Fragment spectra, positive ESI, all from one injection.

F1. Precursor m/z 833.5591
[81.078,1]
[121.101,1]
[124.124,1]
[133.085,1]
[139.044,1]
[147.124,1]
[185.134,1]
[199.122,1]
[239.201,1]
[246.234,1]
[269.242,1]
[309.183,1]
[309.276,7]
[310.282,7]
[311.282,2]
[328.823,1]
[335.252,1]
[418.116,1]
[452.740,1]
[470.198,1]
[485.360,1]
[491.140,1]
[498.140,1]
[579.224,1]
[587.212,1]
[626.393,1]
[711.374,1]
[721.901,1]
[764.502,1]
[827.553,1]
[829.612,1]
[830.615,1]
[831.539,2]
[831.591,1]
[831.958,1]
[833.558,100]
Low-mass fragments fit 147.124 C5H15N4O+, 121.101 C9H13+. No formula scored well. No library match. Elutes at 507 s.

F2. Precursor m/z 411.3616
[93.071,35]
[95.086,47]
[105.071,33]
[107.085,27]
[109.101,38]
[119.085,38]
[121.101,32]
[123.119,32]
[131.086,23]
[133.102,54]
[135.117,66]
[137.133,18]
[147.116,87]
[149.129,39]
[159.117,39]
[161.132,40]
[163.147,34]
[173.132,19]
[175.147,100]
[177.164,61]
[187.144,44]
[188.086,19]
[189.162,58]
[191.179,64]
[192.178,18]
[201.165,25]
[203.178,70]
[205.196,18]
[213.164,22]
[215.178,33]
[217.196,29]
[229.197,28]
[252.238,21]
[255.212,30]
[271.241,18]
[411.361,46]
C29H47O+; most likely C29H46O as [M+H]+. No structure assigned. Estimated probability 0.81. Elutes at 497 s.
Assigned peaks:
- 95.086 = C7H11+
- 107.085 = C8H11+
- 109.101 = C8H13+
- 119.085 = C9H11+
- 121.101 = C9H13+
- 135.117 = C10H15+
- 137.133 = C10H17+
- 147.116 = C11H15+
- 159.117 = C12H15+
- 161.132 = C12H17+
- 163.147 = C12H19+
- 173.132 = C13H17+
- 175.147 = C13H19+
- 177.164 = C13H21+
- 189.162 = C14H21+
- 191.179 = C14H23+
- 203.178 = C15H23+
- 213.164 = C16H21+
- 215.178 = C16H23+
- 271.241 = C20H31+
- 411.361 = C29H47O+ (precursor)
Structure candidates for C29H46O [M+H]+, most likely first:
- 0.29 CC1(C)CCC2CCC3(C)C(=CCC4C5(C)CCC(=O)C(C)(C)C5CCC43C)C2C1
- 0.03 CC1CCC2(C)CCC3(C)C(=CCC4C5(C)CCC(=O)C(C)C5CCC43C)C2C1C
- 0.68 something else

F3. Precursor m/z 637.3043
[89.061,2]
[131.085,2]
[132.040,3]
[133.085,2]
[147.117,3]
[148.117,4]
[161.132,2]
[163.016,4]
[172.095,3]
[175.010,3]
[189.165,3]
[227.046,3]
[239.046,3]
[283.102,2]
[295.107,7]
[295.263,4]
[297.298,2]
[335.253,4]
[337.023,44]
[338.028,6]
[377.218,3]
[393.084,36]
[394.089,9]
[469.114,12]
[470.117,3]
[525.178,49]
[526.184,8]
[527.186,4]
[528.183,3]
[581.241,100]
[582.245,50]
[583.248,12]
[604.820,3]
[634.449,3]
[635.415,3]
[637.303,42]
Tentative composition C33H51O8P2+. Estimated probability 0.58. Elutes at 502 s.
Assigned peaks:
- 295.263 = C19H35O2+
- 393.084 = C15H23O8P2+
- 469.114 = C21H27O8P2+
- 525.178 = C25H35O8P2+
- 581.241 = C29H43O8P2+
- 637.303 = C33H51O8P2+ (precursor)
Structure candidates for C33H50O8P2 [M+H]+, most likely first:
- 0.47 CC(C)(C)c1ccc(OP2(=O)OCC3(CO2)COP(=O)(Oc2ccc(C(C)(C)C)cc2C(C)(C)C)OC3)c(C(C)(C)C)c1
- 0.53 something else

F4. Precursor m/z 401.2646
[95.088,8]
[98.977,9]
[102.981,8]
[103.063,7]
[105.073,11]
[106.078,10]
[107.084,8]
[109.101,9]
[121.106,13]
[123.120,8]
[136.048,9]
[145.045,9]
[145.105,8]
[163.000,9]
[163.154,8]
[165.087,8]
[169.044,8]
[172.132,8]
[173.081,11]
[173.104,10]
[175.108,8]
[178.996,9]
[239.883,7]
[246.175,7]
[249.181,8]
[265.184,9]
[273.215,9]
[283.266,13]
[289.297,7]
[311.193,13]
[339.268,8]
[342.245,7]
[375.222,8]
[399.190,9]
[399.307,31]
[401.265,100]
Tentative composition C23H38NaO4+. Elutes at 475 s.

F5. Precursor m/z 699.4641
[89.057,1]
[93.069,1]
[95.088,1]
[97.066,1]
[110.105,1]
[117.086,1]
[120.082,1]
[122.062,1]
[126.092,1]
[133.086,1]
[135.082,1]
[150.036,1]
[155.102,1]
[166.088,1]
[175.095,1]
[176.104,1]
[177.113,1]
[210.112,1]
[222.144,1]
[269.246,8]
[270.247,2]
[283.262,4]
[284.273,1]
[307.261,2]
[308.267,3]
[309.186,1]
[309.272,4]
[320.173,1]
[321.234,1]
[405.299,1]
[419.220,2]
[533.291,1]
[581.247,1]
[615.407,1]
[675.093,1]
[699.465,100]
Low-mass fragments fit 133.086 C6H13O3+, 126.092 C7H12NO+, 93.069 C7H9+. No formula scored well. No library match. Elutes at 486 s.

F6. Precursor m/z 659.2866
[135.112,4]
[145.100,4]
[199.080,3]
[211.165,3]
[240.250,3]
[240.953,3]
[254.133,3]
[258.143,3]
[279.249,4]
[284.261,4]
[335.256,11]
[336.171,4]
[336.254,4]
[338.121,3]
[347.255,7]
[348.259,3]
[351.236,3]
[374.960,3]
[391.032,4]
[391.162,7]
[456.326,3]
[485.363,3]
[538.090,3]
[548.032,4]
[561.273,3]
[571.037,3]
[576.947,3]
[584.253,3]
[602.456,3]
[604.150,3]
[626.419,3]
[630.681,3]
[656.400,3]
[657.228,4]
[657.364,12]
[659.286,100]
Precursor loses C2H5NO2 to 584.253. Low-mass fragments fit 145.100 C11H13+. No formula scored well. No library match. Elutes at 502 s.

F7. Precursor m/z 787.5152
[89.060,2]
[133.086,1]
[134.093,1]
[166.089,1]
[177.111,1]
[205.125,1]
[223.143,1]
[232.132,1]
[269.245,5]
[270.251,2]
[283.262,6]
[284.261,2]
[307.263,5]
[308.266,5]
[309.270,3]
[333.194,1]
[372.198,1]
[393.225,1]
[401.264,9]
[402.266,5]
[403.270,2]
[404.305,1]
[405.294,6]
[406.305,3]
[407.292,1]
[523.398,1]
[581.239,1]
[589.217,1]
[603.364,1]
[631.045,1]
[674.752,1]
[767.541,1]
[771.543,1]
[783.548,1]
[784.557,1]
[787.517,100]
Low-mass fragments fit 133.086 C6H13O3+, 89.060 C4H9O2+. No formula scored well. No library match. Elutes at 481 s.

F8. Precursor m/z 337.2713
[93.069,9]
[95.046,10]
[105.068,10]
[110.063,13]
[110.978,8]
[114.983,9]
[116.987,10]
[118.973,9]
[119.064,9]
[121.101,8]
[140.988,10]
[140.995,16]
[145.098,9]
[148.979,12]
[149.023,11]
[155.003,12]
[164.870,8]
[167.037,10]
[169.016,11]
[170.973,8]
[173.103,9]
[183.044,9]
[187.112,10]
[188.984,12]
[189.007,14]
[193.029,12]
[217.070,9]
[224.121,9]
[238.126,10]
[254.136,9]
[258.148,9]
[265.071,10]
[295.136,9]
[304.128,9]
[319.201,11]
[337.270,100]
Tentative composition C19H38NaO3+. Another ion of the same compound would help confirm this. Elutes at 492 s.

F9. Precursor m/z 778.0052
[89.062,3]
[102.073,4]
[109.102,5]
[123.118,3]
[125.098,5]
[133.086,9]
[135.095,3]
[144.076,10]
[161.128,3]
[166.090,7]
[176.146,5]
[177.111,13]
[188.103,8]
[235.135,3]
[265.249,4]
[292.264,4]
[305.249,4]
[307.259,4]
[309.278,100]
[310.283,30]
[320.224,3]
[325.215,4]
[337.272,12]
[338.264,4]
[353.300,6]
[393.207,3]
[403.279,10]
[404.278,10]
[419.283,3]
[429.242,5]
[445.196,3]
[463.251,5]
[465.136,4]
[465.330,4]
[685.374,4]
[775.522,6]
Low-mass fragments fit 133.086 C6H13O3+, 109.102 C8H13+. No formula scored well. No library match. Elutes at 492 s.

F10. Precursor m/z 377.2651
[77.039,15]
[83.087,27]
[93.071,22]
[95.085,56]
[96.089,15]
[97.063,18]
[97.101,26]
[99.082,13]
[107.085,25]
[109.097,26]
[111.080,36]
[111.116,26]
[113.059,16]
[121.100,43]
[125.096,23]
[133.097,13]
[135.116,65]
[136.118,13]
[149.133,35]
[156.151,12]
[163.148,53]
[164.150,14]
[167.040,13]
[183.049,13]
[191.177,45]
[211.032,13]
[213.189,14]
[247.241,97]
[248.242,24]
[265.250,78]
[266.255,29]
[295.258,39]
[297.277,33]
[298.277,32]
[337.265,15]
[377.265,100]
Low-mass fragments fit 163.148 C12H19+, 149.133 C11H17+, 135.116 C10H15+, 125.096 C8H13O+, 113.059 C6H9O2+, 111.116 C8H15+, 107.085 C8H11+, 97.101 C7H13+, 95.085 C7H11+, 77.039 C6H5+. No formula scored well. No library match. Elutes at 497 s.

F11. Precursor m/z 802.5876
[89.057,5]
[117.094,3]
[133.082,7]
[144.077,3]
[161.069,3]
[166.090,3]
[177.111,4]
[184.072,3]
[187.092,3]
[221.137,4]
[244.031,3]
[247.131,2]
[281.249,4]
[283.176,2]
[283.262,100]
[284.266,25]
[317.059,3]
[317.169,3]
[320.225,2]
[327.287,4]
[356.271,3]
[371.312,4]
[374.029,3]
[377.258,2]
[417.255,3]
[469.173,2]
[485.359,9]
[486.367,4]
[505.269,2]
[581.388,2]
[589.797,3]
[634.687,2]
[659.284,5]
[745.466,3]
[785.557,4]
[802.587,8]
Tentatively CCCCCCCCCCCCCCCC(=O)OCCOCCOCCOCCOCCOCCOCCOCCOCCOCCOCCOCCO or a related isomer (C40H80O14, [M+NH4]+). Likely class: Fatty Acyls. Estimated probability 0.66. Elutes at 500 s.
Assigned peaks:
- 177.111 = C8H17O4+
- 221.137 = C10H21O5+
- 283.262 = C18H35O2+
- 785.557 = C40H81O14+
- 802.587 = C40H84NO14+ (precursor)
Structure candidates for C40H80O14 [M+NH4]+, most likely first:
- 0.66 CCCCCCCCCCCCCCCC(=O)OCCOCCOCCOCCOCCOCCOCCOCCOCCOCCOCCOCCO
- 0.34 something else

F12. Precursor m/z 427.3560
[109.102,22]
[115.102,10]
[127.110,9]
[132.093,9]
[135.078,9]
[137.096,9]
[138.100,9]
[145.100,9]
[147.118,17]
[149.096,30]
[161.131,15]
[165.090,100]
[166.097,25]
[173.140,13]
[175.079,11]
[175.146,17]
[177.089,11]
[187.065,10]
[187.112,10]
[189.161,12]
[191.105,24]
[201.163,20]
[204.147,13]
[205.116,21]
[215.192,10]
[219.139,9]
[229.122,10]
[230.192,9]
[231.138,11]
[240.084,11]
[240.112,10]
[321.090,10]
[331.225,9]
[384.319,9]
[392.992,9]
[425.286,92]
The ion is C29H47O2+. Elutes at 501 s.

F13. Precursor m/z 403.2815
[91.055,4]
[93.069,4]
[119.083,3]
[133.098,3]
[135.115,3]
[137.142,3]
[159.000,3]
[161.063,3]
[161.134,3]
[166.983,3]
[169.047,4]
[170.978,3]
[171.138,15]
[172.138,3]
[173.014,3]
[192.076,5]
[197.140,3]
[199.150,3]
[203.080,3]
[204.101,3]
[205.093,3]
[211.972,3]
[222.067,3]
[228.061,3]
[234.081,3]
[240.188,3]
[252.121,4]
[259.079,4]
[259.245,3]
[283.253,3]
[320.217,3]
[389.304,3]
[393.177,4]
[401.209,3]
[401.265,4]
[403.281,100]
Low-mass fragments fit 171.138 C10H19O2+, 93.069 C7H9+. No formula scored well. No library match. Elutes at 491 s.

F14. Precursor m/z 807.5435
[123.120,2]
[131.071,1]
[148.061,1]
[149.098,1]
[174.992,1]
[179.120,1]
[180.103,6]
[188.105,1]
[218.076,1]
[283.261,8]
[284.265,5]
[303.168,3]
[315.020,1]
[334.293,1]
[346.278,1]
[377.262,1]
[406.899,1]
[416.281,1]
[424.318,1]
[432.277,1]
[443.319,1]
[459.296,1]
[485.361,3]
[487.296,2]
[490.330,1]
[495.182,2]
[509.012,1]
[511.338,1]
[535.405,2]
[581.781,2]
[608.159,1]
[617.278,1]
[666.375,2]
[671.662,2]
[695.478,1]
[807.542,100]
The ion is C40H80NaO14+. Another ion of the same compound would help confirm this. Elutes at 499 s.

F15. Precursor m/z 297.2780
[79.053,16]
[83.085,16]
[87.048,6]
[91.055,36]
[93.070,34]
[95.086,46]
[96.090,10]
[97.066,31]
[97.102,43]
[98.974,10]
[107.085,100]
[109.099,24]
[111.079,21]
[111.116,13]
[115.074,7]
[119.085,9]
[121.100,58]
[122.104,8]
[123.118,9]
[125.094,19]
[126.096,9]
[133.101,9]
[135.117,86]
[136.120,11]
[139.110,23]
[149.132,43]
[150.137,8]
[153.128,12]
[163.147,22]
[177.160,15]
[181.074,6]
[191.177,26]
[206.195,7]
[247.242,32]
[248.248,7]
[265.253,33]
C19H37O2+; most likely C19H36O2 as [M+H]+. No structure assigned. Likely class: Fatty Acyls. Estimated probability 0.80. Elutes at 491 s.
Assigned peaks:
- 83.085 = C6H11+
- 93.070 = C7H9+
- 95.086 = C7H11+
- 97.102 = C7H13+
- 107.085 = C8H11+
- 111.079 = C7H11O+
- 111.116 = C8H15+
- 119.085 = C9H11+
- 121.100 = C9H13+
- 133.101 = C10H13+
- 135.117 = C10H15+
- 149.132 = C11H17+
- 153.128 = C10H17O+
- 163.147 = C12H19+
- 247.242 = C18H31+
- 265.253 = C18H33O+

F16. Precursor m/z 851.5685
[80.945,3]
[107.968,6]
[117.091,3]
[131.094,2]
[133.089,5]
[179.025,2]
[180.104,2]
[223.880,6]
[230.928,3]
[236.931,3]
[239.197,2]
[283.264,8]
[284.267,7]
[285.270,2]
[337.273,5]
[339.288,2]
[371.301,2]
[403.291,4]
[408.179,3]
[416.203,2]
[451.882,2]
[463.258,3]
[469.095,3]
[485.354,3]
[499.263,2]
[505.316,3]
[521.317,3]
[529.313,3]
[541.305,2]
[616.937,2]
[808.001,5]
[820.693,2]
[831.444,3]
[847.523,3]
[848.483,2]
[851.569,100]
Tentative composition C42H84NaO15+. Another ion of the same compound would help confirm this. Elutes at 498 s.

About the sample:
Sample origin: Homo sapiens
MS platform: maXis (Bruker Daltonics maXis series)
Preparation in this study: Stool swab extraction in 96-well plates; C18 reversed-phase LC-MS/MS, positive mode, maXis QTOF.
Sample metadata: dose: dilution factor 10; material: human stool
Dataset: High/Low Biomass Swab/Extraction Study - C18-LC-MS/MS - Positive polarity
Tags: HighBiomass, LowBiomass
MassIVE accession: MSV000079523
